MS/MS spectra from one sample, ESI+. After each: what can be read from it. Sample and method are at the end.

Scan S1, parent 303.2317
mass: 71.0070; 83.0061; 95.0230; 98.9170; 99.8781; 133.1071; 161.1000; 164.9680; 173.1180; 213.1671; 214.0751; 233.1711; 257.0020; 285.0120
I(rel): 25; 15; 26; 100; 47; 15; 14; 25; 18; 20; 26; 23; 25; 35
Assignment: Ion formula probably C20H31O2+. Much of the strong signal is not assigned to this ion. Observed at 54 s.

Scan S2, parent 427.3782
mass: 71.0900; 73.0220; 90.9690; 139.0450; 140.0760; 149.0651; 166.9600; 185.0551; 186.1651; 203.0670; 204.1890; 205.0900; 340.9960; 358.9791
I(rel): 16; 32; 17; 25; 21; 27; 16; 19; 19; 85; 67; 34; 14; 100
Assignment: Composition C26H51O4+; not identified further. A better scan would help confirm this. Much of the strong signal is not assigned to this ion. Observed at 55 s.

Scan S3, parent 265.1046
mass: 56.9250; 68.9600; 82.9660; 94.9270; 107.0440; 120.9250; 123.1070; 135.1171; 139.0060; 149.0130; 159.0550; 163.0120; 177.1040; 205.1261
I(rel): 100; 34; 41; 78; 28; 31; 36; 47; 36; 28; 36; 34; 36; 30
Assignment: No confident match or formula. Observed at 55 s.

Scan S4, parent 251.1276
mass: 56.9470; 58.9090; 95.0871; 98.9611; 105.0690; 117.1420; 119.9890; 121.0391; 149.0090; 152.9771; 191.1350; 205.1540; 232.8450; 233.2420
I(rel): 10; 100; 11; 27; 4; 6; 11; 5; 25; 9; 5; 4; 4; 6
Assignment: Composition C14H19O4+; not identified further. A better scan would help confirm this. Much of the strong signal is not assigned to this ion. Observed at 53 s.

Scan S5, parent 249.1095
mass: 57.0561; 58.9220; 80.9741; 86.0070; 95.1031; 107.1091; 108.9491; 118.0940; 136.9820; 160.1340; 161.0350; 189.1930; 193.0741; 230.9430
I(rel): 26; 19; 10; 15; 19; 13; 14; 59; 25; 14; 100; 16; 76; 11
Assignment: Ion formula probably C12H18NaO4+. Much of the strong signal is not assigned to this ion. Observed at 53 s.

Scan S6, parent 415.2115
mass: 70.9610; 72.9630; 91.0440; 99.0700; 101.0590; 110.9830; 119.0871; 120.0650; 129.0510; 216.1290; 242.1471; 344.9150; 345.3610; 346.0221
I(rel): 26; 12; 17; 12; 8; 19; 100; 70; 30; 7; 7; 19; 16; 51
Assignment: Not annotated. Observed at 54 s.

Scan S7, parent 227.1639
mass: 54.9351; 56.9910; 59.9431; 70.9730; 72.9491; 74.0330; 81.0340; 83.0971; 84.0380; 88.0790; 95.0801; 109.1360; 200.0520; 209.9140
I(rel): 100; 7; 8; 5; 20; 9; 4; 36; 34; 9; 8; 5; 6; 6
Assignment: Composition C13H23O3+; not identified further. A better scan would help confirm this. Much of the strong signal is not assigned to this ion. Observed at 54 s.

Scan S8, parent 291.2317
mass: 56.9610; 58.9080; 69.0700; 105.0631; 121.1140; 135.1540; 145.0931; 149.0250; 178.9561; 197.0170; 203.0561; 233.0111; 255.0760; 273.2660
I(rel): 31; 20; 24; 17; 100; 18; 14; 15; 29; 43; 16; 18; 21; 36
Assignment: Ion formula probably C19H31O2+. Much of the strong signal is not assigned to this ion. Observed at 56 s.

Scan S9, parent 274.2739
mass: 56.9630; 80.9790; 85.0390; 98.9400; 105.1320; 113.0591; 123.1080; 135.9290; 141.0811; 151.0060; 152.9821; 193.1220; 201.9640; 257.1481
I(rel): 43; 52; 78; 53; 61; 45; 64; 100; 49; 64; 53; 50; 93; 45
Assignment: Ion formula probably C16H36NO2+. Observed at 56 s.

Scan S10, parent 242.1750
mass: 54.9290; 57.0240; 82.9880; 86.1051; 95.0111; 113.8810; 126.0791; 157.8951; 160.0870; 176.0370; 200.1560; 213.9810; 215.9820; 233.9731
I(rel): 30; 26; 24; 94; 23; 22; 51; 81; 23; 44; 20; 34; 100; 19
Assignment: Ion formula probably C13H24NO3+. A better scan would help confirm this. Much of the strong signal is not assigned to this ion. Observed at 55 s.

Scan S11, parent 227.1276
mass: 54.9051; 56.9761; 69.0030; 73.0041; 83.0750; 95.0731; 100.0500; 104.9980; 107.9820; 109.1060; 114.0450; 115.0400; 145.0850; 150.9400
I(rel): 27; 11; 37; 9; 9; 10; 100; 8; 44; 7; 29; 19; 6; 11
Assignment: Composition C12H19O4+; not identified further. A better scan would help confirm this. Much of the strong signal is not assigned to this ion. Observed at 56 s.

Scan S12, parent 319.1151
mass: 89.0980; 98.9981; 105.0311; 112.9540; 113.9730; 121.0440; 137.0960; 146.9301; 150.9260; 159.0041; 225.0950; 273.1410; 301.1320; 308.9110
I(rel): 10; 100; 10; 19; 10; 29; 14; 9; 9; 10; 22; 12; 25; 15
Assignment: Ion formula probably C15H20NaO6+. Much of the strong signal is not assigned to this ion. Observed at 55 s.

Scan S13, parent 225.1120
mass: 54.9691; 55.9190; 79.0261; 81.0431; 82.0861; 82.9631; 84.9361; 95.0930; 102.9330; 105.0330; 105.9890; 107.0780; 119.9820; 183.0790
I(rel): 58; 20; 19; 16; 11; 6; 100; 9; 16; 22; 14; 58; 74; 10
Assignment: Composition C12H17O4+; not identified further. A better scan would help confirm this. Much of the strong signal is not assigned to this ion. Observed at 54 s.

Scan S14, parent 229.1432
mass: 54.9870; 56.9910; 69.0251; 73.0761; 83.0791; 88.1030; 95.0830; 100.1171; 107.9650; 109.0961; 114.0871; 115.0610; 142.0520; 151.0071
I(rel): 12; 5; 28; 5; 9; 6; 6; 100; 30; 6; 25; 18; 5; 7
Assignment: Ion formula probably C12H21O4+. Another ion of the same compound would help confirm this. Much of the strong signal is not assigned to this ion. Observed at 56 s.

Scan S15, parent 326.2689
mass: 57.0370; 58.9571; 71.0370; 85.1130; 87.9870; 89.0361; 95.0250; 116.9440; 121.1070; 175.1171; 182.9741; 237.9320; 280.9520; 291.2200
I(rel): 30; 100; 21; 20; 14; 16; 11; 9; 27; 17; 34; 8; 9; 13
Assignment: Ion formula probably C19H36NO3+. Much of the strong signal is not assigned to this ion. Observed at 55 s.

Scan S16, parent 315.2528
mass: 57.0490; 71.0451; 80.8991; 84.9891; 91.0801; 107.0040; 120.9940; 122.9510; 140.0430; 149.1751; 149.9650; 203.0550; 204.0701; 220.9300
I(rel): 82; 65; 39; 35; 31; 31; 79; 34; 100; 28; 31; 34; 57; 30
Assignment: Ion formula probably C18H35O4+. Much of the strong signal is not assigned to this ion. Observed at 55 s.

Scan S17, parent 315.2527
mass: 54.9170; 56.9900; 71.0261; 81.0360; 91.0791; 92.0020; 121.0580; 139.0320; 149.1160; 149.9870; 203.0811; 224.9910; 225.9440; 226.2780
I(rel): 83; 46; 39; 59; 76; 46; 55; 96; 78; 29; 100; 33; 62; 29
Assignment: Ion formula probably C18H35O4+. Much of the strong signal is not assigned to this ion. Observed at 54 s.

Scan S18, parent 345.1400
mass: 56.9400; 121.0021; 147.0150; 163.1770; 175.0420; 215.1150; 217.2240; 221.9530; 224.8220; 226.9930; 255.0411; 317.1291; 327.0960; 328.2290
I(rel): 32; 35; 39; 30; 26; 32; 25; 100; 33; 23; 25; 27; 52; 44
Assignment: Unassigned. Observed at 55 s.

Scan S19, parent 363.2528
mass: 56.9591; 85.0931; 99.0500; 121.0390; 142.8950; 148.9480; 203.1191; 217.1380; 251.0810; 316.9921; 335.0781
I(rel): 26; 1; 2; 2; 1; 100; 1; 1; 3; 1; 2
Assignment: Ion formula probably C22H35O4+. A better scan would help confirm this. Much of the strong signal is not assigned to this ion. Observed at 56 s.

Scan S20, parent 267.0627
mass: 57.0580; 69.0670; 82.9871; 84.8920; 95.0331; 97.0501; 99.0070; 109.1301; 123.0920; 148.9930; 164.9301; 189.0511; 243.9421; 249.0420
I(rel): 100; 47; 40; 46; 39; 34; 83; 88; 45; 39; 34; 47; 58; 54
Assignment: Unassigned. Observed at 54 s.

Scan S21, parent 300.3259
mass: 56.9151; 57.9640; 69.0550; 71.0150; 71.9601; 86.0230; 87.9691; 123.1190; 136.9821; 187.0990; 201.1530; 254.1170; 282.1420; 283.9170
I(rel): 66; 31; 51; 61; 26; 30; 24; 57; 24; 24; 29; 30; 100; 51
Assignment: No confident match or formula. Observed at 53 s.

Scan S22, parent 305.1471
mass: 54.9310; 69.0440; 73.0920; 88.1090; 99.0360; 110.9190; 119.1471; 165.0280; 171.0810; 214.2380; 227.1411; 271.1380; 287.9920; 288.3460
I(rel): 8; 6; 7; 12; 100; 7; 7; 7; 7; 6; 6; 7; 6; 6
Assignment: Ion formula probably C14H22N2NaO4+. Another ion of the same compound would help confirm this. Much of the strong signal is not assigned to this ion. Observed at 55 s.

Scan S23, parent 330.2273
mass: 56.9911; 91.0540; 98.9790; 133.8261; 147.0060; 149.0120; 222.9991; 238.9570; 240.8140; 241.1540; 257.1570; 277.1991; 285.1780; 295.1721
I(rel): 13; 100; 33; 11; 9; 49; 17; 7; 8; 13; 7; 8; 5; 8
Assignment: Composition C17H32NO5+; not identified further. Observed at 55 s.

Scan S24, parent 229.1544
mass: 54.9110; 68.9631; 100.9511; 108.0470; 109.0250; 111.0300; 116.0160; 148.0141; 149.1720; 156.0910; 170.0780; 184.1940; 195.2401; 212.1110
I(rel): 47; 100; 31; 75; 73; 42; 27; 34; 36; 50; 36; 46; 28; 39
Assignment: Ion formula probably C11H21N2O3+. A better scan would help confirm this. Much of the strong signal is not assigned to this ion. Observed at 55 s.

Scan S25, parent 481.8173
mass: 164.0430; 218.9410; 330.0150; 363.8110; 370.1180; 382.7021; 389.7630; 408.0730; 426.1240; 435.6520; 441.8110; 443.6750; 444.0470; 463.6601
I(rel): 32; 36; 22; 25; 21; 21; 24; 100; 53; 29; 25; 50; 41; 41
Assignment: Likely inorganic or metal-containing ion. (p = 0.65). Observed at 53 s.

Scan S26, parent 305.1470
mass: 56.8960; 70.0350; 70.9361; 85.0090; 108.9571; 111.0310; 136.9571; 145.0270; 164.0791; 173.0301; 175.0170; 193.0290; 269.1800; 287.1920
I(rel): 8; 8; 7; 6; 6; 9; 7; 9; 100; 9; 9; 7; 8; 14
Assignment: Ion formula probably C14H22N2NaO4+. Another ion of the same compound would help confirm this. (p = 0.68). Observed at 53 s.
Peak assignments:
145.0270 C9H5O2+

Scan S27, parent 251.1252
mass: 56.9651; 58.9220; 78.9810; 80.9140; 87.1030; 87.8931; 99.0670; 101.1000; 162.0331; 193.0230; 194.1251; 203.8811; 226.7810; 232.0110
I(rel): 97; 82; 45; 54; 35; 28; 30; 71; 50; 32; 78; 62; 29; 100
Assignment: Ion formula probably C12H20NaO4+. A better scan would help confirm this. Much of the strong signal is not assigned to this ion. Observed at 53 s.

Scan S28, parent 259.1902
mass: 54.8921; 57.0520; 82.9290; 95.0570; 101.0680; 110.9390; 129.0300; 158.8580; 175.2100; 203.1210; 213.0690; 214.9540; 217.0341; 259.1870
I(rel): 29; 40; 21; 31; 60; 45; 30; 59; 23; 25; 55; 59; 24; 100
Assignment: Unknown. Observed at 53 s.

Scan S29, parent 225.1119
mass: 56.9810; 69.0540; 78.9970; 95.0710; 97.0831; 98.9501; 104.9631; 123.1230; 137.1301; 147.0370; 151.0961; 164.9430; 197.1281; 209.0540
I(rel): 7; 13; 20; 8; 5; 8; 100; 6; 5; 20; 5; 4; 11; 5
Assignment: Composition C12H17O4+; not identified further. A better scan would help confirm this. Observed at 53 s.

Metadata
Species: Homo sapiens
Mass spectrometer: Orbitrap Eclipse
Method: MS/MS in quadrupole linear ion trap
Material: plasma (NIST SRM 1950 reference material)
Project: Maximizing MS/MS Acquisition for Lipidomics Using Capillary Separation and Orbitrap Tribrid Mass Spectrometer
